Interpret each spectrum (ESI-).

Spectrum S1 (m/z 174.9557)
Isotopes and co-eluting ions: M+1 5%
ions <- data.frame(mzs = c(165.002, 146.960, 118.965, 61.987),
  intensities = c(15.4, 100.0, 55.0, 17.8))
Likely inorganic or metal-containing ion. (p = 0.80). tR 9.6 min. CE 30.

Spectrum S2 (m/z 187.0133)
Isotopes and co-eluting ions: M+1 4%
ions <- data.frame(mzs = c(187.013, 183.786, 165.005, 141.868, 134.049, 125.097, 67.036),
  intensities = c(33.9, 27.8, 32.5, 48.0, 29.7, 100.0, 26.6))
Likely inorganic or metal-containing ion. This scan alone may not settle the call. (p = 0.78). tR 9.6 min. CE 30.

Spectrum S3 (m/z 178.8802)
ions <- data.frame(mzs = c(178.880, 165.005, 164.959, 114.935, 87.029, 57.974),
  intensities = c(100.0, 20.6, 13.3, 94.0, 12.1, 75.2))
Likely inorganic or metal-containing ion. (p = 0.80) The spectrum may be mixed. tR 9.6 min. CE 30.

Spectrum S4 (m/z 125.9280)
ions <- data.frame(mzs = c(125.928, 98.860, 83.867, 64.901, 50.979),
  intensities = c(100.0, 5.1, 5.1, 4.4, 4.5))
Likely inorganic or metal-containing ion. (p = 0.65). tR 9.6 min. CE 30.

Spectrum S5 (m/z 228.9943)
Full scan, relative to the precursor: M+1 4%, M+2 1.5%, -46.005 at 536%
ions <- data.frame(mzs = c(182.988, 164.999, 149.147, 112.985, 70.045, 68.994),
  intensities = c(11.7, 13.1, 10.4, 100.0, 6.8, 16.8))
The ion is C4H3F6O4-. Another ion of the same compound would help confirm this. tR 9.7 min. CE 30.

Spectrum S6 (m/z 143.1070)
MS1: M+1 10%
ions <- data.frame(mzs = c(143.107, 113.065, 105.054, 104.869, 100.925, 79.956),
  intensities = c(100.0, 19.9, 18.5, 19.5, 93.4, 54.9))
Likely inorganic or metal-containing ion. This scan alone may not settle the call. (p = 0.78). tR 9.6 min. CE 30.

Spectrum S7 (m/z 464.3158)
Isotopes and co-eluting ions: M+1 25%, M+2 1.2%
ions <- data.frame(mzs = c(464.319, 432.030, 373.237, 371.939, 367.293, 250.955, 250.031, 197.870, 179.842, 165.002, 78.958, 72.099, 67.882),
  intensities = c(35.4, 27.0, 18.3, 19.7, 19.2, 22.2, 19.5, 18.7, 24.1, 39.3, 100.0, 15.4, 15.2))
Tentative composition C23H47NO6P-. This scan alone may not settle the call. tR 9.7 min. CE 30.

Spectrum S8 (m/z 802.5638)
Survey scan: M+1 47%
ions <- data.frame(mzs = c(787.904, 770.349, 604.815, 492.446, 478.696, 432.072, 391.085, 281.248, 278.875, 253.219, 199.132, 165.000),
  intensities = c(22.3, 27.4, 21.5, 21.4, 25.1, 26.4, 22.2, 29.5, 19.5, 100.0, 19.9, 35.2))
The ion is C43H81NO10P-. This scan alone may not settle the call. tR 9.6 min. CE 30.

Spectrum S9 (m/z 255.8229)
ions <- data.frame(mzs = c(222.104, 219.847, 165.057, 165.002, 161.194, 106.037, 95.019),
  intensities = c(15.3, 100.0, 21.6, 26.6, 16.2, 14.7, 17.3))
Likely inorganic or metal-containing ion. This scan alone may not settle the call. (p = 0.78) The spectrum may be mixed. tR 9.6 min. CE 30.

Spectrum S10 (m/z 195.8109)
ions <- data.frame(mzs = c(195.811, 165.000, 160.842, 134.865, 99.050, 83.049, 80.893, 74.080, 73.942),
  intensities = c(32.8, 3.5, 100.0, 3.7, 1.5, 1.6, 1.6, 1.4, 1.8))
Likely inorganic or metal-containing ion. (p = 0.65). tR 9.7 min. CE 30.

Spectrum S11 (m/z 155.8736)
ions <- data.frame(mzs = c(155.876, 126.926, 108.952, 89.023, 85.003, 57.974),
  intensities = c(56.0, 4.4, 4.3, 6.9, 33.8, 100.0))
Likely inorganic or metal-containing ion. (p = 0.80). tR 9.6 min. CE 30.

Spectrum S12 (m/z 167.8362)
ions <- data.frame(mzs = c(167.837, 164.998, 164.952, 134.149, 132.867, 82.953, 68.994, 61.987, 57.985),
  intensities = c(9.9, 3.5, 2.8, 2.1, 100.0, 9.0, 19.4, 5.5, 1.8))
Likely inorganic or metal-containing ion. (p = 0.80). tR 9.6 min. CE 30.

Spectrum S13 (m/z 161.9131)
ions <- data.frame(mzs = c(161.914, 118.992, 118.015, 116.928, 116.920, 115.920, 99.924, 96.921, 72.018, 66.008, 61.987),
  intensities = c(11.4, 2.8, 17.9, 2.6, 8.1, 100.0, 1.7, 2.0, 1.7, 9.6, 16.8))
Likely inorganic or metal-containing ion. (p = 0.80). tR 9.7 min. CE 30.

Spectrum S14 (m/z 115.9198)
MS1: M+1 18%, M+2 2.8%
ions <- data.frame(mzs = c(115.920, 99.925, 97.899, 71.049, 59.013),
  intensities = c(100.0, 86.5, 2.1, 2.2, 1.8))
Likely inorganic or metal-containing ion. This scan alone may not settle the call. (p = 0.78). tR 9.6 min. CE 30.

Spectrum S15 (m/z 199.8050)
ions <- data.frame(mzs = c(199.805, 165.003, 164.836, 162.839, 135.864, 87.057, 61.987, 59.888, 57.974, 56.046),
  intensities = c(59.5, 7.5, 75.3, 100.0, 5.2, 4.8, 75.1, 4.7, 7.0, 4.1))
Likely inorganic or metal-containing ion. This scan alone may not settle the call. (p = 0.76) The spectrum may be mixed. tR 9.6 min. CE 30.

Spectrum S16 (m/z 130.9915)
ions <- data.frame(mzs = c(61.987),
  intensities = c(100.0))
Likely inorganic or metal-containing ion. This scan alone may not settle the call. (p = 0.73). tR 9.6 min. CE 30.

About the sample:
Instrument: Thermo Q Exactive Orbitrap
Run type: pooled QC
Method: negative mode, reversed phase
Run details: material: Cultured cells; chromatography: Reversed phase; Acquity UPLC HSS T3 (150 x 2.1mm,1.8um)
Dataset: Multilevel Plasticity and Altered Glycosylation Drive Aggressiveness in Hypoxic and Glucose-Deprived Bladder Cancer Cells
